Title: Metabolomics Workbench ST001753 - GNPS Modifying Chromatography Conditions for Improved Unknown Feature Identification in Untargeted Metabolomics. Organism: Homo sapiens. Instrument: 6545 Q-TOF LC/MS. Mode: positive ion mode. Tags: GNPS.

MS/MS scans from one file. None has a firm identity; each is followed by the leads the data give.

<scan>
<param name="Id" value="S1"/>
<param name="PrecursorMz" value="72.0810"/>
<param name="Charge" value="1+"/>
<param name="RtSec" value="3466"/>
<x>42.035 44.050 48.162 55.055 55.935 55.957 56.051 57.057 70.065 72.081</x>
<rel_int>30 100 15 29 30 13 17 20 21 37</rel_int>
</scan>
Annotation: Best ion formula, uncertain: C4H10N+. (p = 0.64).
Peak assignments: 42.035: C2H4N+ loss of C2H6; 44.050: C2H6N+ loss of C2H4; 55.055: C4H7+ loss of NH3; 72.081: precursor

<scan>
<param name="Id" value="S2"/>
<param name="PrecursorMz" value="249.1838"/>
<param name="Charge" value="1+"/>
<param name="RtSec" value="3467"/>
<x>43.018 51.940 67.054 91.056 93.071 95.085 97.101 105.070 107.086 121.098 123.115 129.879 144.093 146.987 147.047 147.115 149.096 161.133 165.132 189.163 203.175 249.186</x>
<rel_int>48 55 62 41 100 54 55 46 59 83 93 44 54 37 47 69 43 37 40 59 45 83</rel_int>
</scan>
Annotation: Losses from the precursor: C2H4O2 to 189.163. Fragments with one fitting formula: 149.096 C10H13O+, 105.070 C8H9+, 95.085 C7H11+, 43.018 C2H3O+. No confident formula. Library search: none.

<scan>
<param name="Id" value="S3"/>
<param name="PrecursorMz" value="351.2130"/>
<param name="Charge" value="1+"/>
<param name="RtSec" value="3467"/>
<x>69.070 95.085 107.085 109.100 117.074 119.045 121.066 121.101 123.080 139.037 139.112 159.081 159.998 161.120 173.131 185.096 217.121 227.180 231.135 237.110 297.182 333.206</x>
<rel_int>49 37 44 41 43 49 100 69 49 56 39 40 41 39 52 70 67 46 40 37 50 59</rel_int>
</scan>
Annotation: Fragments with one fitting formula: 139.112 C9H15O+, 121.101 C9H13+, 107.085 C8H11+, 95.085 C7H11+. No confident formula. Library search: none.
